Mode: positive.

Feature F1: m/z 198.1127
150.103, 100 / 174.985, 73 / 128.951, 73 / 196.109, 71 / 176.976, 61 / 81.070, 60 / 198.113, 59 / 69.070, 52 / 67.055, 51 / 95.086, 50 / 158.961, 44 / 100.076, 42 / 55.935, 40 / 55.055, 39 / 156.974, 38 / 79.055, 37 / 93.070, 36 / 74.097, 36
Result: Precursor loses C5H7NO3 to 69.070. Peaks explained: 81.070 C6H9+, 69.070 C5H9+. Best ion formula, uncertain: C10H16NO3+. (p = 0.71). Observed at 41 s.

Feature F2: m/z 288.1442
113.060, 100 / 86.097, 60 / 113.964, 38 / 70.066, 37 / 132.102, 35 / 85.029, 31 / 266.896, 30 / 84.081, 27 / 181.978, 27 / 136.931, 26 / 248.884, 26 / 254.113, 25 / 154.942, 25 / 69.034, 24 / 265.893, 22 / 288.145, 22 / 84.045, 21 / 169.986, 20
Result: Low-mass fragments fit 113.060 C6H9O2+, 86.097 C5H12N+, 85.029 C4H5O2+, 84.081 C5H10N+, 84.045 C4H6NO+, 70.066 C4H8N+, 69.034 C4H5O+. Possible markers: 86.097 (leucine or isoleucine immonium), 84.081 (lysine or pipecolate immonium), 84.045 (glutamate or glutamine fragment). Formula: undetermined. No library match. Observed at 41 s.

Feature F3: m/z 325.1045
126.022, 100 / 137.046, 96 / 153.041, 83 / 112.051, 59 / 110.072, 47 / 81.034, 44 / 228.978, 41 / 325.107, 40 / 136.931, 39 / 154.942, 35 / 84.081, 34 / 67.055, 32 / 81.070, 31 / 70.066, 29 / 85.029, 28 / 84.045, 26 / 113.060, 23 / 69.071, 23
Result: Low-mass fragments fit 112.051 C4H6N3O+, 85.029 C4H5O2+, 84.081 C5H10N+, 84.045 C4H6NO+, 81.070 C6H9+, 81.034 C5H5O+, 70.066 C4H8N+, 67.055 C5H7+. Possible markers: 84.081 (lysine or pipecolate immonium), 84.045 (glutamate or glutamine fragment), 70.066 (proline immonium). Formula: undetermined. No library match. Observed at 42 s.

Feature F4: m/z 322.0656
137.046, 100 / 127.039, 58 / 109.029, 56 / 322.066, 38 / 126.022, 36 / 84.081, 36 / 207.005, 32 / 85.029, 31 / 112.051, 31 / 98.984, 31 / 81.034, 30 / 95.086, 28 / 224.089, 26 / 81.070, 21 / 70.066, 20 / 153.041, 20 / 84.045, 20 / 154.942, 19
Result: Precursor loses H3PO4 to 224.089. Likely formula C9H18NO8P ([M+Na]+, ion C9H18NNaO8P+). A better scan would help confirm this. (p = 0.74). Observed at 42 s.
Ranked candidates for C9H18NO8P [M+Na]+: Phosphopantothenic acid, CC(C)(COP(=O)(O)O)C(O)C(=O)NCCC(=O)O: 30%; O=C(O)C1CCCN1CC(O)C(O)COP(=O)(O)O: 4%; CC(C)(CO)C(O)C(=O)NCCC(=O)OP(=O)(O)O: 3%; other: 63%

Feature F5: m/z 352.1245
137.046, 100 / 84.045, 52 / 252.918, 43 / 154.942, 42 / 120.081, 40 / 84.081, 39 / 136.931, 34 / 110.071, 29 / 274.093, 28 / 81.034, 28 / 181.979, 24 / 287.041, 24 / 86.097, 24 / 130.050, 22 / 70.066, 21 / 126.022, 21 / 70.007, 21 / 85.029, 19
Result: The ion is C13H22NO10+. A better scan would help confirm this. Observed at 43 s.

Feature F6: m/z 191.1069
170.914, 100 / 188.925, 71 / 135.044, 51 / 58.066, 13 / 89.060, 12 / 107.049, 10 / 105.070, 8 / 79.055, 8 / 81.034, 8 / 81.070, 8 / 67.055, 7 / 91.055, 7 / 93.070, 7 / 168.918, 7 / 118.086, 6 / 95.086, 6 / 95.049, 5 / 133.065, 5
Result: Precursor loses C4H8 to 135.044. Likely formula C12H14O2 ([M+H]+, ion C12H15O2+). Some main peaks are unassigned, so the spectrum may be mixed. Observed at 43 s.

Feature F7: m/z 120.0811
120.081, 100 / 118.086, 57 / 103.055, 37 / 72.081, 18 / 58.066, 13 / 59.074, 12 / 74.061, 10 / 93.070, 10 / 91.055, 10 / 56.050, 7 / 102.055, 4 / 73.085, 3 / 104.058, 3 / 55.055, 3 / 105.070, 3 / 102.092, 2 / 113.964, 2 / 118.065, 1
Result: Precursor loses NH3 to 103.055, HCN to 93.070. Main product ions: 103.055 C8H7+, 93.070 C7H9+, 91.055 C7H7+. The ion is C8H10N+. Observed at 44 s.

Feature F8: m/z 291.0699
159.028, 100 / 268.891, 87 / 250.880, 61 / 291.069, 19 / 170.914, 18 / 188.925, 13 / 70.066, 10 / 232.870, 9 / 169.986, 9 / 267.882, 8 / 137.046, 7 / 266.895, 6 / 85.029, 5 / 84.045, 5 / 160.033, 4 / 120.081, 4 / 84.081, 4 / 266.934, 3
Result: Precursor loses C5H8O4 to 159.028. [M+Na]+ of C10H12N4O5, probably Inosine, O=c1nc[nH]c2c1ncn2C1OC(CO)C(O)C1O. Some main peaks are unassigned, so the spectrum may be mixed. Observed at 44 s.

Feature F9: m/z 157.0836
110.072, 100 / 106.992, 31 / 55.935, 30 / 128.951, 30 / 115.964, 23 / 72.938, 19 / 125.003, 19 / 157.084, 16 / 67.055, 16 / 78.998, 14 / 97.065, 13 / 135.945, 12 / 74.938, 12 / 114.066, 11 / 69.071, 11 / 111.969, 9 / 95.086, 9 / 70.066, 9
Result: Best ion formula, uncertain: C6H14NaO3+. The call may need more than this one scan. Some main peaks are unassigned, so the spectrum may be mixed. Observed at 44 s.

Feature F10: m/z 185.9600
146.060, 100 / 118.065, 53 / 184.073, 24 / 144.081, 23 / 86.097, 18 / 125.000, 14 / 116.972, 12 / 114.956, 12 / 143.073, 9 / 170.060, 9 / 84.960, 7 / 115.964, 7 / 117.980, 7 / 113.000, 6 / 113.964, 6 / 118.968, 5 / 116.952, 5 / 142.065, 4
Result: Formula: undetermined. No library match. Observed at 47 s.

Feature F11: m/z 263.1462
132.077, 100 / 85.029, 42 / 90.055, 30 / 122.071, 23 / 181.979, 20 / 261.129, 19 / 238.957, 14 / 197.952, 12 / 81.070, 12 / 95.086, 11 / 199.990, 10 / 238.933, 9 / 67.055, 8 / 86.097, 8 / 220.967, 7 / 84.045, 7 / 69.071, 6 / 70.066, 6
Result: Tentatively Creatine, CN(CC(=O)O)C(=N)N (C4H9N3O2, [2M+H]+). Another ion of the same compound would help confirm this. (p = 0.64). Observed at 48 s.

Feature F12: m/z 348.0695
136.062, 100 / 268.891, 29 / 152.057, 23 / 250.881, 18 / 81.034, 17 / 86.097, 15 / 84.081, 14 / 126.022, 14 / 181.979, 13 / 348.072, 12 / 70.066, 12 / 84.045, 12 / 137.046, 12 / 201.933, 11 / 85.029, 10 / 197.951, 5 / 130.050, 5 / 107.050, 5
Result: [M+H]+ of C10H14N5O7P; probably 3'-AMP, Nc1ncnc2c1ncn2C1OC(CO)C(OP(=O)(O)O)C1O or a near isomer. (p = 0.82). Observed at 48 s.
Ranked candidates for C10H14N5O7P [M+H]+: 2'-Adenylic acid, Nc1ncnc2c1ncn2C1OC(CO)C(O)C1OP(=O)(O)O: 30%; 3'-AMP, Nc1ncnc2c1ncn2C1OC(CO)C(OP(=O)(O)O)C1O: 20%; adenosine 5'-monophosphate, Nc1ncnc2c1ncn2C1OC(COP(=O)(O)O)C(O)C1O: 15%; Nc1ncnc2c1ncn2C1OC(CO)C2OP(O)(O)(O)OC21: 3%; Nc1ncnc2c1ncn2C1OC(CO)C(O)(P(=O)(O)O)C1O: 3%; other: 29%

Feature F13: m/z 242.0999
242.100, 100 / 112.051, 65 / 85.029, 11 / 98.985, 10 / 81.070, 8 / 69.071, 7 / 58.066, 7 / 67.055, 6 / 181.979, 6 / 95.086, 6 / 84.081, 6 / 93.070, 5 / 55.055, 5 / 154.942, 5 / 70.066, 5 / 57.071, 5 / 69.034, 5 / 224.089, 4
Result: Best ion formula, uncertain: C9H17NNaO5+. A better scan would help confirm this. (p = 0.68). Observed at 50 s.
Ranked candidates for C9H17NO5 [M+Na]+: pantothenic acid, CC(C)(CO)C(O)C(=O)NCCC(=O)O: 15%; other: 85%

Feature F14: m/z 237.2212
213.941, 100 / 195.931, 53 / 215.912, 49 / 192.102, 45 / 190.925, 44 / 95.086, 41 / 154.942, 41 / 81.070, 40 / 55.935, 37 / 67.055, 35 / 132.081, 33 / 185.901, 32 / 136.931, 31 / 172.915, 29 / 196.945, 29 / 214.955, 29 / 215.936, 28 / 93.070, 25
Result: Low-mass fragments fit 95.086 C7H11+, 93.070 C7H9+, 81.070 C6H9+, 67.055 C5H7+. Formula: undetermined. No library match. Observed at 51 s.

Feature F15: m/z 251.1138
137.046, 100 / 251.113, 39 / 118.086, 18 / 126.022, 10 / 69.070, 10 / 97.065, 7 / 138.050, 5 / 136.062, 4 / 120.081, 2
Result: Low-mass fragments fit 118.086 C5H12NO2+, 97.065 C6H9O+, 69.070 C5H9+. Ranked ion formulas (unconfirmed): C11H15N4O3+ 0.67. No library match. Observed at 52 s.

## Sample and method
Species: Mus musculus
Instrument: Q Exactive
Run details: extract: methanol-water (1:1); latitude and longitude as deposited: 35.19 N, 97.44 W; method: C8 column, positive mode, Q Exactive; material: heart slices
Title: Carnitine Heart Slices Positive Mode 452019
